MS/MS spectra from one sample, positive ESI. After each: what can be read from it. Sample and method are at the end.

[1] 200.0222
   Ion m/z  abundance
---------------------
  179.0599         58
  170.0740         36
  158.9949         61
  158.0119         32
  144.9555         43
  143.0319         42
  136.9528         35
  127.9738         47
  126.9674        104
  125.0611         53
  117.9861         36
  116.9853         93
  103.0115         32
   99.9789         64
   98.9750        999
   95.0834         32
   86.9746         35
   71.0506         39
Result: Reads as inorganic or metal-containing ion. Confidence 0.80. Retention time: 4.6 min.

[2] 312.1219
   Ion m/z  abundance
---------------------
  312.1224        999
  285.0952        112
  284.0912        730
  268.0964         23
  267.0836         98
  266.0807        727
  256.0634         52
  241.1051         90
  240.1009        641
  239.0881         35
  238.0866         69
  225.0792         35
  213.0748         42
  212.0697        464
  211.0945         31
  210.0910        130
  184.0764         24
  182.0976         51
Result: Ion C18H18NO4+, likely [M+H]+ of C18H17NO4; structure open. Confidence 0.84. Retention time: 4.6 min.
Possible structures for C18H17NO4 [M+H]+ (probability): 0.10 CCOC(=O)c1oc2c(c1C)c(=O)n1c3c(cccc23)CCC1 (in silico) | 0.90 not listed
Peak formulas, by exact mass: 210.0910: C14H12NO+ | 212.0697: C13H10NO2+ | 240.1009: C15H14NO2+ loss of C3H4O2 | 266.0807: C16H12NO3+ loss of C2H6O | 284.0912: C16H14NO4+ loss of C2H4 | 312.1224: precursor

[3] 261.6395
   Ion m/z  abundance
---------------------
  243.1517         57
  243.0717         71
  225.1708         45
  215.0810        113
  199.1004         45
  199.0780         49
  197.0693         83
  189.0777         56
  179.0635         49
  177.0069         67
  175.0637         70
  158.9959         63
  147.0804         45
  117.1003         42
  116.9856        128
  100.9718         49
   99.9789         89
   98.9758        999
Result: Reads as inorganic or metal-containing ion. Confidence 0.80. Retention time: 4.6 min.

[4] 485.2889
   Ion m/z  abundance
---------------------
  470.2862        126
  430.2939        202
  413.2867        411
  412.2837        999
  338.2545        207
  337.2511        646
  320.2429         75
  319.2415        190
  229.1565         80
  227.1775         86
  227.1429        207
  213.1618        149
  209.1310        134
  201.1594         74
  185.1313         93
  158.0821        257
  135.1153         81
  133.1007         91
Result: Ion formula probably C29H41O6+. This spectrum alone may not be enough to confirm it. Retention time: 4.6 min.

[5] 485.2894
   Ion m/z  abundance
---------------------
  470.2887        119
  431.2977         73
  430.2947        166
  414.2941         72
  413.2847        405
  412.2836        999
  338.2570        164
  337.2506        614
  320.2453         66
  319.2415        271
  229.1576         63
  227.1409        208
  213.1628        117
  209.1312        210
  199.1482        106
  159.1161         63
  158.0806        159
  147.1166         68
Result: By mass alone: 159.1161 C12H15+, 158.0806 C7H12NO3+, 147.1166 C11H15+. Retention time: 4.7 min.

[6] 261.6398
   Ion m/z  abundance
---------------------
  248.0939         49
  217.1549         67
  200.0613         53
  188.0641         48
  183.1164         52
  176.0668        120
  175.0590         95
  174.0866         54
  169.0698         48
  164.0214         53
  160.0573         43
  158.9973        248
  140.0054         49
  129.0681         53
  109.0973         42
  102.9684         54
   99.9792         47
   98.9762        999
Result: Reads as inorganic or metal-containing ion. A better scan would help confirm this. Confidence 0.78. Retention time: 4.7 min.

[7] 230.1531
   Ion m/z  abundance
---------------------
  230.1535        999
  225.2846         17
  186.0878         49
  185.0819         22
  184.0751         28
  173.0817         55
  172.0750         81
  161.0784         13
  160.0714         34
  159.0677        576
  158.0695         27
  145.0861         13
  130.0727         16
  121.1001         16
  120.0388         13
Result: Ion C15H20NO+, likely [M+H]+ of C15H19NO; structure open. A better scan would help confirm this. Confidence 0.90. Retention time: 4.8 min.
Possible structures for C15H19NO [M+H]+ (probability): 0.12 2-hexyl-1H-quinolin-4-one, CCCCCCc1cc(=O)c2ccccc2[nH]1 (in silico) | 0.88 not listed
Peak formulas, by exact mass: 159.0677: C10H9NO+• | 172.0750: C11H10NO+ loss of C4H10 | 230.1535: precursor

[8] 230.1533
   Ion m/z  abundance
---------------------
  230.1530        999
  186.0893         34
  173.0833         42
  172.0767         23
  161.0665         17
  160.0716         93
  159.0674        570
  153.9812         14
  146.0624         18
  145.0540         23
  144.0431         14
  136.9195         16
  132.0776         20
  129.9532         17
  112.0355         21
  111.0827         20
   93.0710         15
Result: Ion C15H20NO+, likely [M+H]+ of C15H19NO; structure open. A better scan would help confirm this. Confidence 0.90. Retention time: 4.8 min.
Possible structures for C15H19NO [M+H]+ (probability): 0.12 2-hexyl-1H-quinolin-4-one, CCCCCCc1cc(=O)c2ccccc2[nH]1 (in silico) | 0.88 not listed
Peak formulas, by exact mass: 159.0674: C10H9NO+• | 230.1530: precursor

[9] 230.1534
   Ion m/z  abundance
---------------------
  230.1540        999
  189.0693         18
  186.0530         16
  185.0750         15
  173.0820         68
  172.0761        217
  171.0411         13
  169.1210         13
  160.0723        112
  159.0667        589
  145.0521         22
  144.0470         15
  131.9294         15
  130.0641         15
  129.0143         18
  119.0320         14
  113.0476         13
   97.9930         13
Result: Ion C15H20NO+, likely [M+H]+ of C15H19NO; structure open. A better scan would help confirm this. Confidence 0.88. Retention time: 4.9 min.
Possible structures for C15H19NO [M+H]+ (probability): 0.09 2-hexyl-1H-quinolin-4-one, CCCCCCc1cc(=O)c2ccccc2[nH]1 (in silico) | 0.03 CC(C)CCCc1cc(=O)c2ccccc2[nH]1 (in silico) | 0.88 not listed
Peak formulas, by exact mass: 159.0667: C10H9NO+• | 230.1540: precursor

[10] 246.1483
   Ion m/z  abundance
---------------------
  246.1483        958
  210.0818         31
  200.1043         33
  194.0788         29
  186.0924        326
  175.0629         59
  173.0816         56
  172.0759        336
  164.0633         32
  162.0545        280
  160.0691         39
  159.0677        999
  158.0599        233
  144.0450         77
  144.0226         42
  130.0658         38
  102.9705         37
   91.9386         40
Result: Ion C15H20NO2+, likely [M+H]+ of C15H19NO2; structure open. Class: Quinolines and derivatives. A better scan would help confirm this. Confidence 0.91. Retention time: 4.9 min.
Possible structures for C15H19NO2 [M+H]+ (probability): 0.38 2-hexyl-1-hydroxyquinolin-4-one, CCCCCCc1cc(=O)c2ccccc2n1O | 0.62 not listed
Peak formulas, by exact mass: 158.0599: C10H8NO+ loss of C5H12O | 159.0677: C10H9NO+• | 162.0545: C9H8NO2+ loss of C6H12 | 172.0759: C11H10NO+ loss of C4H10O | 246.1483: precursor

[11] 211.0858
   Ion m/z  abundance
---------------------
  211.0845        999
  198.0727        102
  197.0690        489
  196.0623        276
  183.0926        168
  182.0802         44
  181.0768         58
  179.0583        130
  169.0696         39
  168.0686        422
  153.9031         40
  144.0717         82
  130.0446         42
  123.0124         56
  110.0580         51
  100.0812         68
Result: Ion formula C13H11N2O+; adduct and structure open. A better scan would help confirm this. Retention time: 4.9 min.

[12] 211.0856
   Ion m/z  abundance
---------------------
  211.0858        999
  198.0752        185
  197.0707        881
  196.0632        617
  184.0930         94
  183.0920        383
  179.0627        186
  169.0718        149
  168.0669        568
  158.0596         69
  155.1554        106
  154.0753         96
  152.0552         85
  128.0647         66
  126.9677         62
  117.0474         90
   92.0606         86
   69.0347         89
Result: Ion C13H11N2O+, likely [M+H]+ of C13H10N2O; structure open. A better scan would help confirm this. Confidence 0.90. Retention time: 4.9 min.
Possible structures (probability): 0.35 Pyocyanin, C[n+]1c2ccccc2nc2c([O-])cccc21 as [M+H]+ | 0.11 C[n+]1c2ccccc2nc2cc(O)ccc21 as [M]+ | 0.05 1-Methoxyphenazine, COc1cccc2nc3ccccc3nc12 as [M+H]+ | 0.49 not listed
Peak formulas, by exact mass: 158.0596: C10H8NO+ loss of C3H3N | 168.0669: C11H8N2+• | 183.0920: C12H11N2+ loss of CO | 196.0632: C12H8N2O+• | 197.0707: C12H9N2O+ loss of CH2 | 211.0858: precursor

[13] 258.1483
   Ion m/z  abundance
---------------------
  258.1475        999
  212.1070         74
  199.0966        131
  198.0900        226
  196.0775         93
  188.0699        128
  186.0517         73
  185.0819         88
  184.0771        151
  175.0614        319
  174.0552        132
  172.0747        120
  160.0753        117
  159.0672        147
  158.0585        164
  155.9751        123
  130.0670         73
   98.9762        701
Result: Ion formula probably C16H20NO2+. A better scan would help confirm this. Confidence 0.87. Retention time: 5.0 min.
Peak formulas, by exact mass: 158.0585: C10H8NO+ | 159.0672: C10H9NO+• | 160.0753: C10H10NO+ loss of C6H10O | 172.0747: C11H10NO+ loss of C5H10O | 174.0552: C10H8NO2+ loss of C6H12 | 175.0614: C10H9NO2+• | 185.0819: C12H11NO+• | 188.0699: C11H10NO2+ loss of C5H10 | 198.0900: C13H12NO+ loss of C3H8O | 212.1070: C14H14NO+ loss of C2H6O | 258.1475: precursor

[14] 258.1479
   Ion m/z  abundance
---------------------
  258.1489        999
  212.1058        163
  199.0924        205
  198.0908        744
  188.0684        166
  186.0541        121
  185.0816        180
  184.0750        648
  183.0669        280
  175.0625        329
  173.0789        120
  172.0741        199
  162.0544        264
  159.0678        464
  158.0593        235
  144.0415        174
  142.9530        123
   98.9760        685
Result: Precursor loses C2H6O to 212.1058. Retention time: 5.0 min.

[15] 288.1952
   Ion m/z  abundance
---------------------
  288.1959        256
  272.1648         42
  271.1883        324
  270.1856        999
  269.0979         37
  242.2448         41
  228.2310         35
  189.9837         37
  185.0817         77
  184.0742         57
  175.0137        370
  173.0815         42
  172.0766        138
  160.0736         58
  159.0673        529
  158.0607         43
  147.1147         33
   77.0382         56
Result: Ion formula probably C18H26NO2+. A better scan would help confirm this. Retention time: 5.0 min.

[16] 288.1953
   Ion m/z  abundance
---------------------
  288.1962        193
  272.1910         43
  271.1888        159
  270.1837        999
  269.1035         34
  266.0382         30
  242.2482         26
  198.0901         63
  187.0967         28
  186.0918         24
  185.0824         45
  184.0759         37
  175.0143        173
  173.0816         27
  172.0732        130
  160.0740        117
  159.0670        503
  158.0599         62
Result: Ion formula probably C18H26NO2+. A better scan would help confirm this. Confidence 0.76. Retention time: 5.0 min.
Peak formulas, by exact mass: 158.0599: C10H8NO+ | 159.0670: C10H9NO+• | 270.1837: C18H24NO+ loss of H2O | 288.1962: precursor

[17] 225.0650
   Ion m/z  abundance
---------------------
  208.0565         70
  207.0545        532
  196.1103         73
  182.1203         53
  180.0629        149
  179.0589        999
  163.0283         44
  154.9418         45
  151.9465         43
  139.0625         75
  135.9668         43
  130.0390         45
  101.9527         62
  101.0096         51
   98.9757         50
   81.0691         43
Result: [M+H]+ of C13H8N2O2; best candidate, uncertain: phenazine-1-carboxylic acid, O=C(O)c1cccc2nc3ccccc3nc12. Class: Diazanaphthalenes. A better scan would help confirm this. Confidence 0.60. Retention time: 5.1 min.
Possible structures for C13H8N2O2 [M+H]+ (probability): 0.60 phenazine-1-carboxylic acid, O=C(O)c1cccc2nc3ccccc3nc12 | 0.40 not listed
Peak formulas, by exact mass: 179.0589: C12H7N2+ loss of CH2O2 | 207.0545: C13H7N2O+ loss of H2O

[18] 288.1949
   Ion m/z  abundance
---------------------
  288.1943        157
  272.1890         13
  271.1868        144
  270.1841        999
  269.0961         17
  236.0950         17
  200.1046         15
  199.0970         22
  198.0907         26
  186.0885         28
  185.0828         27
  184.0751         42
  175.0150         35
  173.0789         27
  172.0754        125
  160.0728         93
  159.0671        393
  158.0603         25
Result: Ion formula probably C18H26NO2+. A better scan would help confirm this. Confidence 0.85. Retention time: 5.1 min.
Peak formulas, by exact mass: 159.0671: C10H9NO+• | 172.0754: C11H10NO+ | 270.1841: C18H24NO+ loss of H2O | 288.1943: precursor

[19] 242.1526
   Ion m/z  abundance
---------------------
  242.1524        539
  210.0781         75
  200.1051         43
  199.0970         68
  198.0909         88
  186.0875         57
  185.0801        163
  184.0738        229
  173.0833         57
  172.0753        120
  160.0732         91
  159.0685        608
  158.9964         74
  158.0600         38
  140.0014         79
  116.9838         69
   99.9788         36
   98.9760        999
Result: Ion formula C16H20NO+; adduct and structure open. This ion alone may not settle the call. Some main peaks are unassigned, so the spectrum may be mixed. Retention time: 5.1 min.

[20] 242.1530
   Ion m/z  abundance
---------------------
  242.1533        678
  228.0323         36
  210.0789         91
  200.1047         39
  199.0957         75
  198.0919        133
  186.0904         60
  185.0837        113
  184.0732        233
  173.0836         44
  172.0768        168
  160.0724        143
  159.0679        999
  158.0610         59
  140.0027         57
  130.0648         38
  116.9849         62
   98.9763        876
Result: Ion formula C16H20NO+; adduct and structure open. Retention time: 5.2 min.

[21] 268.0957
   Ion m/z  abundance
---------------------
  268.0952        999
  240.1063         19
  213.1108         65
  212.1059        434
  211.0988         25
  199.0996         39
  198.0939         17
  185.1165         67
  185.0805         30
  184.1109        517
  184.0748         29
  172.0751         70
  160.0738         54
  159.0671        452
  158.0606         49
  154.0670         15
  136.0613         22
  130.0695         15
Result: Ion formula C16H14NO3+; adduct and structure open. Confidence 1.00. Retention time: 5.6 min.
Possible structures (probability): 0.30 Coumarin 343, O=C(O)c1cc2cc3c4c(c2oc1=O)CCCN4CCC3 as [M+H-H2O]+ | 0.03 Cc1cc(=O)oc2c1c(=O)n1c3c(cccc23)CCC1 as [M+H]+ | 0.67 not listed
Peak formulas, by exact mass: 159.0671: C10H9NO+• | 172.0751: C11H10NO+ loss of C5H4O2 | 184.0748: C12H10NO+ loss of C4H4O2 | 184.1109: C13H14N+ loss of C3O3 | 212.1059: C14H14NO+ loss of C2O2 | 268.0952: precursor

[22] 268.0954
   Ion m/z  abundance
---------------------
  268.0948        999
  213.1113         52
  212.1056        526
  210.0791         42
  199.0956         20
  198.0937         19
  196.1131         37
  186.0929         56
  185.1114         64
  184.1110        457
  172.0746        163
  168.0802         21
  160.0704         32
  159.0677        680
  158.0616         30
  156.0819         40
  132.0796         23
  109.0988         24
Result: Ion formula C16H14NO3+; adduct and structure open. Confidence 1.00. Retention time: 5.6 min.
Possible structures (probability): 0.30 Coumarin 343, O=C(O)c1cc2cc3c4c(c2oc1=O)CCCN4CCC3 as [M+H-H2O]+ | 0.03 Cc1cc(=O)oc2c1c(=O)n1c3c(cccc23)CCC1 as [M+H]+ | 0.67 not listed
Peak formulas, by exact mass: 159.0677: C10H9NO+• | 172.0746: C11H10NO+ loss of C5H4O2 | 184.1110: C13H14N+ loss of C3O3 | 212.1056: C14H14NO+ loss of C2O2 | 268.0948: precursor

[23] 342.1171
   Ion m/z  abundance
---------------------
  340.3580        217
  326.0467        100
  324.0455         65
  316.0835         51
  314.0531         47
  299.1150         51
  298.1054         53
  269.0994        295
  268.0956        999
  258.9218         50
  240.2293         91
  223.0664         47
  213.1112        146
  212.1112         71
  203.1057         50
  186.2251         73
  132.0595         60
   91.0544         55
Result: Ion formula probably C16H16N5O4+. This spectrum alone may not be enough to confirm it. Retention time: 5.7 min.

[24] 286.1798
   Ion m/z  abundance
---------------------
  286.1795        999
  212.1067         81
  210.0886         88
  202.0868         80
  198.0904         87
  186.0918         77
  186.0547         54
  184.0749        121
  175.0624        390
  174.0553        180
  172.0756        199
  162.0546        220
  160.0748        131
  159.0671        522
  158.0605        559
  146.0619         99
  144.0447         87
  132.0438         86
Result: Ion formula C18H24NO2+; adduct and structure open. Class: Quinolines and derivatives. Confidence 1.00. Retention time: 5.7 min.
Peak formulas, by exact mass: 132.0438: C8H6NO+ | 144.0447: C9H6NO+ | 159.0671: C10H9NO+• | 160.0748: C10H10NO+ | 162.0546: C9H8NO2+ | 172.0756: C11H10NO+ | 175.0624: C10H9NO2+• | 184.0749: C12H10NO+ | 186.0547: C11H8NO2+ | 198.0904: C13H12NO+ loss of C5H12O | 212.1067: C14H14NO+ loss of C4H10O | 286.1795: precursor

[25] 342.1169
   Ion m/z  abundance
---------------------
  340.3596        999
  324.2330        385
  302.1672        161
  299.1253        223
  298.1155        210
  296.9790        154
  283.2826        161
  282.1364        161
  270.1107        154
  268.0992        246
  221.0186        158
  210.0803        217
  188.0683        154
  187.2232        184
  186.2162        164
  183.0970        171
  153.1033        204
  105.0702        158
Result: By mass alone: 105.0702 C8H9+. Retention time: 5.7 min.

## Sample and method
Organism: Pseudomonas aeruginosa
Acquired on: impact
Preparation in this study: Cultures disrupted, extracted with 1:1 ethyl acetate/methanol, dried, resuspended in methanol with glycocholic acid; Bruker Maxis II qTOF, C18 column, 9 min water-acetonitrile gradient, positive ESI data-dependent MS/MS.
Porcine gastric mucin % w/v: 0.5
Time: 72 h
Setting: static 24-well plate, 37 C
Medium: SCFM2 artificial sputum medium
Strain: PAO1
Project: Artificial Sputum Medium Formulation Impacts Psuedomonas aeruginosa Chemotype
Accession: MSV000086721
